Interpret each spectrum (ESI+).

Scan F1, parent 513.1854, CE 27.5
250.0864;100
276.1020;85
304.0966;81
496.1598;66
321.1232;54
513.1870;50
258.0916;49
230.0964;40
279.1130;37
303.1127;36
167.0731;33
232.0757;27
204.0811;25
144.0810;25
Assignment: Tentative formulas, best first: C26H29N2O9+ (score 0.25, explains 92%). Mass differences fit NH3 to 496.1598. Small ions: 144.0810 C10H10N+.

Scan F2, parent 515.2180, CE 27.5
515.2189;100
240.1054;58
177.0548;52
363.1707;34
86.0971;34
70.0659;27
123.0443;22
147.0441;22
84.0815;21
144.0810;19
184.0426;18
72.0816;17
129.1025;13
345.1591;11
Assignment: Tentative formulas, best first: C22H35N4O8S+ (score 0.09, explains 74%). Small ions: 144.0810 C10H10N+, 129.1025 C6H13N2O+, 123.0443 C7H7O2+.

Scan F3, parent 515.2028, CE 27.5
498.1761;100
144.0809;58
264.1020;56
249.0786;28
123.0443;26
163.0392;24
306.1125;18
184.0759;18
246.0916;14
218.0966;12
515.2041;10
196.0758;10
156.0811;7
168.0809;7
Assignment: Tentative formulas, best first: C26H31N2O9+ (score 0.88, explains 100%). If right, neutral C26H27NO9, [M+NH4]+. If C26H31N2O9+: peaks explained: 498.1761 C26H28NO9+, 306.1125 C19H16NO3+, 264.1020 C17H14NO2+, 246.0916 C17H12NO+, 218.0966 C16H12N+, 196.0758 C13H10NO+, 184.0759 C12H10NO+, 168.0809 C12H10N+, 163.0392 C9H7O3+, 156.0811 C11H10N+, 144.0809 C10H10N+, 123.0443 C7H7O2+. Mass differences fit NH3 to 498.1761.

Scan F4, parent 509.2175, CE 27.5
137.0598;100 [C8H9O2+]
151.0754;41 [C9H11O2+]
161.0599;38 [C10H9O2+]
175.0755;25 [C11H11O2+]
189.0910;23 [C12H13O2+]
311.1280;19 [C19H19O4+]
195.1014;19 [C11H15O3+]
297.1125;18 [C18H17O4+]
91.0549;17 [C7H7+]
207.1013;16 [C12H15O3+]
337.1441;14 [C21H21O4+]
355.1555;14 [C21H23O5+]
163.0755;10 [C10H11O2+]
265.0863;10 [C17H13O3+]
Assignment: C29H33O8+; most likely C29H32O8 as [M+H]+. No structure assigned.

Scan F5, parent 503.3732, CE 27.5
81.0706;100 [C6H9+]
503.3737;77 [C31H51O5+ precursor]
67.0551;70 [C5H7+]
79.0550;36 [C6H7+]
93.0705;34 [C7H9+]
91.0548;25 [C7H7+]
95.0862;25 [C7H11+]
55.0552;24 [C4H7+]
105.0704;19 [C8H9+]
107.0859;18 [C8H11+]
69.0707;17 [C5H9+]
133.1014;17 [C10H13+]
121.1016;14 [C9H13+]
81.0343;14 [C5H5O+]
Assignment: Best ion formula, uncertain: C31H51O5+.

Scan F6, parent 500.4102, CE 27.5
500.4101;100 [C32H54NO3+ precursor]
58.0660;26 [C3H8N+]
95.0861;23 [C7H11+]
81.0706;16 [C6H9+]
109.1016;14 [C8H13+]
107.0859;13 [C8H11+]
121.1015;12 [C9H13+]
93.0705;11 [C7H9+]
69.0707;11 [C5H9+]
119.0859;10 [C9H11+]
135.1170;10 [C10H15+]
67.0551;9 [C5H7+]
441.3729;9 [C30H49O2+]
83.0498;9 [C5H7O+]
Assignment: C32H54NO3+; most likely C32H53NO3 as [M+H]+. No structure assigned. Class: Prenol lipids.

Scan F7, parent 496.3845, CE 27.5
57.0708;100 [C4H9+]
71.0863;76 [C5H11+]
85.1018;69 [C6H13+]
103.0395;28 [C4H7O3+]
59.0500;23 [C3H7O+]
213.2214;14 [C14H29O+]
89.0602;11 [C4H9O2+]
99.1175;11 [C7H15+]
155.1796;10 [C11H23+]
87.0447;9 [C4H7O2+]
209.1020;8 [C8H17O6+]
271.2634;6 [C17H35O2+]
133.0862;6 [C6H13O3+]
163.0966;6 [C7H15O4+]
Assignment: Best ion formula, uncertain: C25H54NO8+. The call may need more than this one scan.
Candidates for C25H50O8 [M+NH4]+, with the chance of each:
  CCCCCCCCCCCCOCCOCCOCCOCCOCCOCC(=O)OC: 0.46
  other: 0.54

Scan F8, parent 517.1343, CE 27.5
273.0605;100 [C11H13O8+]
111.0444;69 [C6H7O2+]
99.0081;64 [C4H3O3+]
83.0498;41 [C5H7O+]
123.0443;39 [C7H7O2+]
279.0653;39 [C17H11O4+]
297.0757;34 [C17H13O5+]
67.0551;31 [C5H7+]
227.0548;31 [C10H11O6+]
69.0343;30 [C4H5O+]
129.0547;28 [C6H9O3+]
95.0497;27 [C6H7O+]
325.0705;24 [C18H13O6+]
251.0701;24 [C16H11O3+]
Assignment: [M+H]+ of C25H24O12; a weak lead is Isochlorogenic acid A, O=C(C=Cc1ccc(O)c(O)c1)OC1CC(O)(C(=O)O)CC(OC(=O)C=Cc2ccc(O)c(O)c2)C1O or something close to it.

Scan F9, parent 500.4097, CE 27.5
500.4090;100 [C32H54NO3+ precursor]
58.0660;23 [C3H8N+]
69.0707;18 [C5H9+]
161.1325;16 [C12H17+]
109.1016;14 [C8H13+]
95.0861;12 [C7H11+]
441.3727;10 [C30H49O2+]
215.1796;9 [C16H23+]
81.0705;8 [C6H9+]
100.0762;7 [C5H10NO+]
121.1015;7 [C9H13+]
67.0551;6 [C5H7+]
107.0858;6 [C8H11+]
119.0857;6 [C9H11+]
Assignment: C32H54NO3+; most likely C32H53NO3 as [M+H]+. No structure assigned. Class: Prenol lipids.

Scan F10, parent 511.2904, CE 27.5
275.2006;100 [C18H27O2+]
105.0703;80 [C8H9+]
81.0705;68 [C6H9+]
91.0549;57 [C7H7+]
67.0551;56 [C5H7+]
133.1012;55 [C10H13+]
79.0549;42 [C6H7+]
93.0704;41 [C7H9+]
119.0858;40 [C9H11+]
349.2375;40 [C21H33O4+]
61.0293;40 [C2H5O2+]
95.0860;34 [C7H11+]
69.0707;33 [C5H9+]
85.0291;33 [C4H5O2+]
Assignment: Best ion formula, uncertain: C27H43O9+.

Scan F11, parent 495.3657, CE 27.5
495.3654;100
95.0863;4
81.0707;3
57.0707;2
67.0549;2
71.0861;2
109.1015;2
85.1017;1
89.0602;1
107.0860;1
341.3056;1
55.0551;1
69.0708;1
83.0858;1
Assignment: Small ions: 109.1015 C8H13+, 107.0860 C8H11+, 89.0602 C4H9O2+, 85.1017 C6H13+, 83.0858 C6H11+. Often a marker: 89.0602 (polyethylene glycol unit); isomers are possible.

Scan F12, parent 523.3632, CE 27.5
81.0706;100 [C6H9+]
245.1385;95 [C12H21O5+]
67.0551;94 [C5H7+]
97.1017;90 [C7H13+]
55.0551;85 [C4H7+]
261.2216;84 [C18H29O+]
227.1277;73 [C12H19O4+]
125.0963;69 [C8H13O+]
93.0704;68 [C7H9+]
335.2579;68 [C21H35O3+]
95.0861;67 [C7H11+]
107.0859;67 [C8H11+]
79.0549;65 [C6H7+]
189.1123;65 [C9H17O4+]
Assignment: Best ion formula, uncertain: C30H51O7+.

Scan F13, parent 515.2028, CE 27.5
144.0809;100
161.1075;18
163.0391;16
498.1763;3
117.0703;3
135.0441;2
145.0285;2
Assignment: Tentative formulas, best first: C26H31N2O9+ (score 0.82, explains 87%). If C26H31N2O9+: peaks explained: 163.0391 C9H7O3+, 161.1075 C10H13N2+, 144.0809 C10H10N+.

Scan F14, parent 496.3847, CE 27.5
57.0708;100 [C4H9+]
71.0864;78 [C5H11+]
85.1019;71 [C6H13+]
73.0292;55 [C3H5O2+]
59.0500;21 [C3H7O+]
89.0604;18 [C4H9O2+]
133.0860;16 [C6H13O3+]
239.1490;16 [C10H23O6+]
99.1173;12 [C7H15+]
155.1794;8 [C11H23+]
213.2214;7 [C14H29O+]
103.0760;6 [C5H11O2+]
205.1081;5 [C9H17O5+]
243.2319;5 [C15H31O2+]
Assignment: Best ion formula, uncertain: C25H54NO8+. The call may need more than this one scan.
Candidates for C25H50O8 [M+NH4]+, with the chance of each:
  CCCCCCCCCCCCOCCOCCOCCOCCOCCOCC(=O)OC: 0.15
  other: 0.85

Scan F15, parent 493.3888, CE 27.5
493.3891;100 [C30H53O5+ precursor]
67.0551;59 [C5H7+]
135.1169;55 [C10H15+]
57.0708;50 [C4H9+]
81.0706;45 [C6H9+]
93.0705;45 [C7H9+]
79.0549;40 [C6H7+]
95.0861;37 [C7H11+]
71.0863;36 [C5H11+]
107.0860;30 [C8H11+]
69.0707;22 [C5H9+]
85.1018;21 [C6H13+]
109.1017;20 [C8H13+]
55.0551;19 [C4H7+]
Assignment: Best ion formula, uncertain: C30H53O5+.

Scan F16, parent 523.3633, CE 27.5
245.1386;100 [C12H21O5+]
81.0706;97 [C6H9+]
97.1017;93 [C7H13+]
67.0551;87 [C5H7+]
125.0963;85 [C8H13O+]
55.0551;81 [C4H7+]
227.1278;77 [C12H19O4+]
189.1122;65 [C9H17O4+]
79.0549;64 [C6H7+]
261.2213;63 [C18H29O+]
95.0861;58 [C7H11+]
335.2580;56 [C21H35O3+]
107.0859;54 [C8H11+]
93.0705;53 [C7H9+]
Assignment: Best ion formula, uncertain: C30H51O7+.

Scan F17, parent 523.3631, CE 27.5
81.0706;100 [C6H9+]
97.1017;94 [C7H13+]
245.1385;90 [C12H21O5+]
67.0550;82 [C5H7+]
55.0551;79 [C4H7+]
125.0963;78 [C8H13O+]
227.1278;74 [C12H19O4+]
189.1122;69 [C9H17O4+]
95.0861;63 [C7H11+]
79.0549;61 [C6H7+]
261.2214;59 [C18H29O+]
335.2580;58 [C21H35O3+]
107.0859;57 [C8H11+]
93.0704;53 [C7H9+]
Assignment: Best ion formula, uncertain: C30H51O7+.

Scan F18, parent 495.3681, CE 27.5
81.0706;100 [C6H9+]
67.0551;88 [C5H7+]
55.0551;74 [C4H7+]
261.2213;71 [C18H29O+]
79.0549;69 [C6H7+]
95.0861;68 [C7H11+]
217.1436;59 [C11H21O4+]
107.0860;55 [C8H11+]
93.0704;51 [C7H9+]
335.2581;48 [C21H35O3+]
97.1017;45 [C7H13+]
125.0963;42 [C8H13O+]
403.3204;37 [C26H43O3+]
109.1016;36 [C8H13+]
Assignment: Best ion formula, uncertain: C29H51O6+.

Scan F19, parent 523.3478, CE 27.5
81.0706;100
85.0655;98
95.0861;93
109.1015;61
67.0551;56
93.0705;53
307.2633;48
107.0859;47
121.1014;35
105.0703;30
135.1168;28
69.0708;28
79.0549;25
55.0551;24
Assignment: Small ions: 135.1168 C10H15+, 121.1014 C9H13+, 109.1015 C8H13+, 107.0859 C8H11+, 105.0703 C8H9+, 95.0861 C7H11+.

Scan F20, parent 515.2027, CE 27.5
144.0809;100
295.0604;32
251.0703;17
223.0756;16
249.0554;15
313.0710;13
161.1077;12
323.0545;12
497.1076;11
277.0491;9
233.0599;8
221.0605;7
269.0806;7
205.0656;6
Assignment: Tentative formulas, best first: C26H31N2O9+ (score 0.88, explains 81%). If C26H31N2O9+: fragment formulas: 323.0545 C18H11O6+, 313.0710 C17H13O6+, 295.0604 C17H11O5+, 277.0491 C17H9O4+, 269.0806 C16H13O4+, 251.0703 C16H11O3+, 249.0554 C16H9O3+, 233.0599 C16H9O2+, 223.0756 C15H11O2+, 221.0605 C15H9O2+, 205.0656 C15H9O+, 161.1077 C10H13N2+, 144.0809 C10H10N+.

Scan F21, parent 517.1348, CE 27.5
273.0606;100 [C11H13O8+]
99.0082;69 [C4H3O3+]
279.0654;62 [C17H11O4+]
111.0446;60 [C6H7O2+]
297.0758;57 [C17H13O5+]
251.0708;42 [C16H11O3+]
123.0443;40 [C7H7O2+]
83.0499;37 [C5H7O+]
325.0707;36 [C18H13O6+]
67.0551;34 [C5H7+]
227.0546;32 [C10H11O6+]
69.0343;31 [C4H5O+]
95.0498;27 [C6H7O+]
129.0550;24 [C6H9O3+]
Assignment: [M+H]+ of C25H24O12; a weak lead is Isochlorogenic acid A, O=C(C=Cc1ccc(O)c(O)c1)OC1CC(O)(C(=O)O)CC(OC(=O)C=Cc2ccc(O)c(O)c2)C1O or something close to it.

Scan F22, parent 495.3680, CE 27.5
81.0705;100 [C6H9+]
67.0550;90 [C5H7+]
95.0861;79 [C7H11+]
79.0549;78 [C6H7+]
261.2214;75 [C18H29O+]
55.0551;71 [C4H7+]
217.1436;64 [C11H21O4+]
93.0705;62 [C7H9+]
107.0859;62 [C8H11+]
335.2577;46 [C21H35O3+]
97.1018;42 [C7H13+]
125.0961;41 [C8H13O+]
109.1015;41 [C8H13+]
403.3218;33 [C26H43O3+]
Assignment: Best ion formula, uncertain: C29H51O6+.

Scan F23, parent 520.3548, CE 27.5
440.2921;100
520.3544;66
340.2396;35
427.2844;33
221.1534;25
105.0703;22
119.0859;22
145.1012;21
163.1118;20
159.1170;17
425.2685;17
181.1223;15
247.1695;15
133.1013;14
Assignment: Tentative formulas, best first: C30H51NO4P+ (score 0.83, explains 100%). If C30H51NO4P+: fragment formulas: 440.2921 C24H43NO4P+, 163.1118 C11H15O+, 159.1170 C12H15+, 145.1012 C11H13+, 133.1013 C10H13+, 119.0859 C9H11+, 105.0703 C8H9+.

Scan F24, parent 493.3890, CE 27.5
93.0705;100 [C7H9+]
81.0706;96 [C6H9+]
69.0707;85 [C5H9+]
307.2995;77 [C21H39O+]
83.0862;74 [C6H11+]
289.2888;73 [C21H37+]
95.0861;73 [C7H11+]
107.0859;70 [C8H11+]
57.0708;64 [C4H9+]
109.1016;53 [C8H13+]
149.1324;51 [C11H17+]
135.1167;50 [C10H15+]
71.0864;50 [C5H11+]
67.0551;46 [C5H7+]
Assignment: Best ion formula, uncertain: C30H53O5+.

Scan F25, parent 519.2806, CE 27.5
175.1483;100 [C13H19+]
133.1013;46 [C10H13+]
85.0291;45 [C4H5O2+]
119.0858;42 [C9H11+]
165.1275;30 [C11H17O+]
71.0499;28 [C4H7O+]
207.1378;18 [C13H19O2+]
105.0704;15 [C8H9+]
313.0706;15
95.0861;15 [C7H11+]
107.0859;12 [C8H11+]
129.0549;12 [C6H9O3+]
81.0705;11 [C6H9+]
137.0962;11 [C9H13O+]
Assignment: C25H43O11+; most likely C25H42O11 as [M+H]+. No structure assigned.

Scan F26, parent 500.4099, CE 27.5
500.4100;100 [C32H54NO3+ precursor]
58.0660;23 [C3H8N+]
69.0707;18 [C5H9+]
109.1016;15 [C8H13+]
161.1326;14 [C12H17+]
95.0861;12 [C7H11+]
441.3723;11 [C30H49O2+]
215.1796;8 [C16H23+]
81.0706;8 [C6H9+]
60.0453;7 [C2H6NO+]
107.0860;7 [C8H11+]
119.0859;7 [C9H11+]
100.0763;6 [C5H10NO+]
121.1014;6 [C9H13+]
Assignment: C32H54NO3+; most likely C32H53NO3 as [M+H]+. No structure assigned. Class: Prenol lipids.

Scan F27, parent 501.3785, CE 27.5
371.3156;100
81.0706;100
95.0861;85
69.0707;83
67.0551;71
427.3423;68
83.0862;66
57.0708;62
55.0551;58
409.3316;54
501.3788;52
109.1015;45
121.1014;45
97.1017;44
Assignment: Small ions: 121.1014 C9H13+, 109.1015 C8H13+, 97.1017 C7H13+, 95.0861 C7H11+.

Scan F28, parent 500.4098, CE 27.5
500.4100;100 [C32H54NO3+ precursor]
58.0660;29 [C3H8N+]
109.1016;28 [C8H13+]
95.0861;17 [C7H11+]
69.0707;12 [C5H9+]
81.0706;11 [C6H9+]
107.0860;11 [C8H11+]
161.1325;10 [C12H17+]
121.1015;10 [C9H13+]
67.0550;9 [C5H7+]
119.0859;8 [C9H11+]
60.0453;8 [C2H6NO+]
441.3730;8 [C30H49O2+]
100.0761;8 [C5H10NO+]
Assignment: C32H54NO3+; most likely C32H53NO3 as [M+H]+. No structure assigned. Class: Prenol lipids.

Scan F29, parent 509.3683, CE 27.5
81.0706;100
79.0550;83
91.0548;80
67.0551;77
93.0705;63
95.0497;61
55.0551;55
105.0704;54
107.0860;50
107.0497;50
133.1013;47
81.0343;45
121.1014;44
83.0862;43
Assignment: Small ions: 133.1013 C10H13+, 121.1014 C9H13+, 107.0860 C8H11+, 107.0497 C7H7O+, 105.0704 C8H9+, 95.0497 C6H7O+, 91.0548 C7H7+. Often a marker: 91.0548 (benzyl or tropylium); isomers are possible.

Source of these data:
Study organism: Tamarindus indica
MS platform: Q Exactive
Data set: Reference metabolome of Tamarindus indica, several tissues, redundant spectra removed
